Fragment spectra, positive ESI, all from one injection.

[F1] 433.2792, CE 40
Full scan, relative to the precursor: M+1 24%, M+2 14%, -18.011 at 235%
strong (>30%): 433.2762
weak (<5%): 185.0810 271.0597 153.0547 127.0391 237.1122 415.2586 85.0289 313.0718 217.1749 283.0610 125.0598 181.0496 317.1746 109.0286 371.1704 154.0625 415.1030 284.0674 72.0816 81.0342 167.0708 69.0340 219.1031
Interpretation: Low-mass fragments fit 85.0289 C4H5O2+, 81.0342 C5H5O+, 72.0816 C4H10N+, 69.0340 C4H5O+. No formula scored well. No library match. tR 5.5 min.

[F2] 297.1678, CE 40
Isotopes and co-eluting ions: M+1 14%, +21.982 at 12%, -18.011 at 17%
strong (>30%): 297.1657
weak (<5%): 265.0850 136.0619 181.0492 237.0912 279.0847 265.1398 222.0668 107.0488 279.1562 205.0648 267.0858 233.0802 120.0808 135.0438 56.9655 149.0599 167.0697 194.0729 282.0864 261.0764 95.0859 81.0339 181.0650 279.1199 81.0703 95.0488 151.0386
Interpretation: Low-mass fragments fit 120.0808 C8H10N+, 95.0859 C7H11+, 81.0703 C6H9+, 81.0339 C5H5O+. Possible markers: 120.0808 (phenylalanine immonium). No formula scored well. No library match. tR 5.4 min.

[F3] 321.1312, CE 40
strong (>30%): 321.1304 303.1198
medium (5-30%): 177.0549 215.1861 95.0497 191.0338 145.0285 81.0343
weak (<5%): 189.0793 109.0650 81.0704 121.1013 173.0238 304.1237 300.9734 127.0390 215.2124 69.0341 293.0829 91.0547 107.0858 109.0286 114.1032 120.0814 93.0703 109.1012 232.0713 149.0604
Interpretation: Low-mass fragments fit 121.1013 C9H13+, 120.0814 C8H10N+, 107.0858 C8H11+, 95.0497 C6H7O+, 91.0547 C7H7+, 81.0704 C6H9+, 81.0343 C5H5O+, 69.0341 C4H5O+. Candidate ion formulas, none certain: C15H22NaO6+ (68% of fragment height). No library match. The spectrum may be mixed. tR 5.4 min.

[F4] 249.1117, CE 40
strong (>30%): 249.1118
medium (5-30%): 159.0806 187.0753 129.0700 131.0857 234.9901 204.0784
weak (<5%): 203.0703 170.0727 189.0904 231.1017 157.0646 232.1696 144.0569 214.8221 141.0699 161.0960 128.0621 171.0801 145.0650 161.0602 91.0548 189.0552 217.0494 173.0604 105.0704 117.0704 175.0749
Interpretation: Precursor loses H2O to 231.1017, C2H6O to 203.0703, C2H4O2 to 189.0904. Low-mass fragments fit 141.0699 C11H9+, 131.0857 C10H11+, 129.0700 C10H9+, 117.0704 C9H9+, 105.0704 C8H9+, 91.0548 C7H7+. Possible markers: 91.0548 (benzyl or tropylium). No formula scored well. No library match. The spectrum may be mixed. tR 5.5 min.

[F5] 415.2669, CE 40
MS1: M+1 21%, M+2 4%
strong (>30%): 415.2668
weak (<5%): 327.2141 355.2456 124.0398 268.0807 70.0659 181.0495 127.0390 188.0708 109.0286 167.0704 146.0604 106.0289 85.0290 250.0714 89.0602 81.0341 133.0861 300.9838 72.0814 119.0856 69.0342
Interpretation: Precursor loses C2H4O2 to 355.2456. Low-mass fragments fit 124.0398 C6H6NO2+, 119.0856 C9H11+, 109.0286 C6H5O2+, 89.0602 C4H9O2+, 85.0290 C4H5O2+, 81.0341 C5H5O+, 72.0814 C4H10N+, 70.0659 C4H8N+, 69.0342 C4H5O+. Possible markers: 89.0602 (polyethylene glycol unit), 70.0659 (proline immonium). No formula scored well. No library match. tR 5.4 min.

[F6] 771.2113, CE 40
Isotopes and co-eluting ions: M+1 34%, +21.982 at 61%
strong (>30%): 207.0654 [C11H11O4+] 175.0392 [C10H7O3+] 301.0707 [C16H13O6+] 215.1379 119.0495 [C8H7O+] 147.0440 [C9H7O2+]
medium (5-30%): 205.0468 463.1234 [C22H23O11+] 286.0482 [C15H10O6+•] 91.0546 [C7H7+] 300.9539 [C2H5O17+] 651.1683 369.1171 [C17H21O9+] 337.0699 [C19H13O6+] 313.0701 [C17H13O6+] 391.0819 [C22H15O7+] 367.0814 [C20H15O7+] 349.0716 [C20H13O6+] 385.0917 [C20H17O8+] 311.9611 295.0598 [C17H11O5+] 85.0289 [C4H5O2+] 705.1716 [C32H33O18+ (loss of C5H6)] 283.0587
weak (<5%): 681.1705 [C30H33O18+ (loss of C7H6)] 307.0590 409.1010 321.0777 [C19H13O5+]
Interpretation: Ion formula C37H39O18+; adduct and structure open. A better scan would help confirm this. (p = 0.97). tR 5.4 min.

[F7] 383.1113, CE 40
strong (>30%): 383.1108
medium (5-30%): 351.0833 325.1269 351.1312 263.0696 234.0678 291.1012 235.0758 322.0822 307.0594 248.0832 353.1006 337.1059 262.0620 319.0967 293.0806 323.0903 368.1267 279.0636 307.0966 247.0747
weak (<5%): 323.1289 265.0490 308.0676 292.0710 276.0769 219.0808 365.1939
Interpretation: No formula scored well. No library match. The spectrum may be mixed. tR 5.5 min.

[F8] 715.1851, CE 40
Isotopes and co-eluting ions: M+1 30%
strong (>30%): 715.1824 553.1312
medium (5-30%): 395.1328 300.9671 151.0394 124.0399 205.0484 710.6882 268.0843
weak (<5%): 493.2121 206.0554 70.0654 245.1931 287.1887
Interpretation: Low-mass fragments fit 124.0399 C6H6NO2+, 70.0654 C4H8N+. No formula scored well. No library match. tR 5.5 min.

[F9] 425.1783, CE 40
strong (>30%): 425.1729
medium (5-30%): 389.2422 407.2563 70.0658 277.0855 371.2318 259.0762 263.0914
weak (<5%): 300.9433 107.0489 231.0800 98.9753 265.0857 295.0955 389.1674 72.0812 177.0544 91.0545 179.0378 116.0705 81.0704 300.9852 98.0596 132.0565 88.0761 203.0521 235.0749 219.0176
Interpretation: Low-mass fragments fit 116.0705 C5H10NO2+, 91.0545 C7H7+, 88.0761 C4H10NO+, 81.0704 C6H9+, 72.0812 C4H10N+, 70.0658 C4H8N+. Possible markers: 91.0545 (benzyl or tropylium), 70.0658 (proline immonium). No formula scored well. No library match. The spectrum may be mixed. tR 5.4 min.

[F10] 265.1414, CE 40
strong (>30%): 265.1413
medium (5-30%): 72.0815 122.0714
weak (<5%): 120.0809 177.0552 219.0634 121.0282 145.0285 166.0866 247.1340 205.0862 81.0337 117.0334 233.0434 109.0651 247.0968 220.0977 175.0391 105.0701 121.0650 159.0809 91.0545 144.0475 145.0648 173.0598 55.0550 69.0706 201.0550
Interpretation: Low-mass fragments fit 122.0714 C6H8N3+, 120.0809 C8H10N+, 109.0651 C7H9O+, 81.0337 C5H5O+, 72.0815 C4H10N+, 69.0706 C5H9+, 55.0550 C4H7+. Possible markers: 120.0809 (phenylalanine immonium). No formula scored well. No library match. The spectrum may be mixed. tR 5.4 min.

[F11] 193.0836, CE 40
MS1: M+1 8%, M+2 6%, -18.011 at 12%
strong (>30%): 193.0852 [C9H14NaO3+ precursor]
medium (5-30%): 161.0598 91.0547 [C7H7+] 105.0702 [C8H9+ (loss of CH5NaO3)] 133.0650 [C9H9O+ (loss of H5NaO2)] 133.1012 119.0857 [C9H11+ (loss of H3NaO3)]
weak (<5%): 147.0805 175.0757 165.0910 163.0753 109.1019 [C8H13+ (loss of CHNaO3)] 115.0547 [C9H7+ (loss of H7NaO3)] 103.0547 [C8H7+ (loss of CH7NaO3)] 163.0394 83.0496 [C5H7O+] 137.0597 [C8H9O2+ (loss of CH5NaO)] 147.1168 178.0628 175.1114 79.0548 [C6H7+] 137.0958 123.0801 [C8H11O+ (loss of CH3NaO2)] 95.0496 [C6H7O+ (loss of C3H7NaO2)] 133.0283 151.0755 [C9H11O2+ (loss of H3NaO)] 109.0652 [C7H9O+ (loss of C2H5NaO2)] 177.0546
Interpretation: Ion formula probably C9H14NaO3+. This spectrum alone may not be enough to confirm it. (p = 0.68). tR 5.5 min.

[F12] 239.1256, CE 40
strong (>30%): 239.1256 [C11H20NaO4+ precursor]
medium (5-30%): 207.0654 95.0495 [C6H7O+]
weak (<5%): 149.0960 [C10H13O+ (loss of CH7NaO3)] 221.1134 219.0869 166.1230 147.0445 175.0397 105.0699 [C8H9+] 133.1010 [C10H13+] 81.0703 [C6H9+] 207.0989 [C10H16NaO3+ (loss of CH4O)] 91.0544 [C7H7+] 119.0491 [C8H7O+] 161.0962 [C11H13O+ (loss of H7NaO3)] 95.0855 [C7H11+] 151.0388 67.0548 [C5H7+] 175.1119 119.0855 [C9H11+] 193.1233 179.1069 [C11H15O2+ (loss of H5NaO2)] 109.1014 [C8H13+] 107.0858 [C8H11+] 225.0409 137.0958 [C9H13O+] 139.0755 [C8H11O2+]
Interpretation: Ion formula probably C11H20NaO4+. This spectrum alone may not be enough to confirm it. (p = 0.70) The spectrum may be mixed. tR 5.4 min.

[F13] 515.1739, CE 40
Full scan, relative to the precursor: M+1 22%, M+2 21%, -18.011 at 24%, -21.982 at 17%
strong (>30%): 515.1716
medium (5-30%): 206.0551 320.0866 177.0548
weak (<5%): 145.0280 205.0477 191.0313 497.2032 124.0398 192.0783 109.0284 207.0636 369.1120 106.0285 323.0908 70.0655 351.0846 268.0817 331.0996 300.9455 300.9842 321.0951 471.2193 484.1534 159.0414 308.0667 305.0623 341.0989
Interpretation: Low-mass fragments fit 124.0398 C6H6NO2+, 70.0655 C4H8N+. Candidate ion formulas, none certain: C17H32N4O12P+ (90% of fragment height). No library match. tR 5.4 min.

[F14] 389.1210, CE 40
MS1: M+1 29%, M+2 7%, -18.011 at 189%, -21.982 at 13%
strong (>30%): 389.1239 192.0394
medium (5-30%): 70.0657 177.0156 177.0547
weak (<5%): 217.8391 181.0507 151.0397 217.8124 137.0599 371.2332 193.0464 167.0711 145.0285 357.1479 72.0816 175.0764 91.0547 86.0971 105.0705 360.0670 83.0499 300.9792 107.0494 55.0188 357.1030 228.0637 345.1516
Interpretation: Low-mass fragments fit 91.0547 C7H7+, 72.0816 C4H10N+, 70.0657 C4H8N+. No formula scored well. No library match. tR 5.4 min.

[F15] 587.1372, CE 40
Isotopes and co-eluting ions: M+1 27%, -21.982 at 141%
strong (>30%): 587.1394 [C26H28NaO14+ precursor] 569.1263 [C26H26NaO13+ (loss of H2O)]
medium (5-30%): 214.7822 497.1052 [C23H22NaO11+ (loss of C3H6O3)] 551.1152
weak (<5%): 479.0938 [C23H20NaO10+] 467.0940 [C22H20NaO10+] 570.1208 527.1107 509.1000 377.0591 300.9465 449.0781 124.0384 401.0583 533.0978 461.0825 411.1939 70.0655 521.0992 437.0798 431.0786 268.0775 106.0283 569.2232
Interpretation: Likely Schaftoside, O=c1cc(-c2ccc(O)cc2)oc2c(C3OCC(O)C(O)C3O)c(O)c(C3OC(CO)C(O)C(O)C3O)c(O)c12 or a close isomer (C26H28O14, [M+Na]+). (p = 0.76). tR 5.5 min.
Ranked candidates for C26H28O14 [M+Na]+: Apigenin 6-C-glucoside 8-C-arabinoside, O=c1cc(-c2ccc(O)cc2)oc2c(C3OC(CO)C(O)C3O)c(O)c(C3OC(CO)C(O)C(O)C3O)c(O)c12, p=0.07 | Isoschaftoside, O=c1cc(-c2ccc(O)cc2)oc2c(C3OC(CO)C(O)C(O)C3O)c(O)c(C3OCC(O)C(O)C3O)c(O)c12, p=0.05 | Schaftoside, O=c1cc(-c2ccc(O)cc2)oc2c(C3OCC(O)C(O)C3O)c(O)c(C3OC(CO)C(O)C(O)C3O)c(O)c12, p=0.04 | none of these, p=0.84

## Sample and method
Sample origin: Triticum aestivum
Instrument: Thermo Q Exactive HF-X Orbitrap
Strain: Zhengmai 7698
Method: positive polarity, C18
Extract: 80% methanol
Material: grain
Sample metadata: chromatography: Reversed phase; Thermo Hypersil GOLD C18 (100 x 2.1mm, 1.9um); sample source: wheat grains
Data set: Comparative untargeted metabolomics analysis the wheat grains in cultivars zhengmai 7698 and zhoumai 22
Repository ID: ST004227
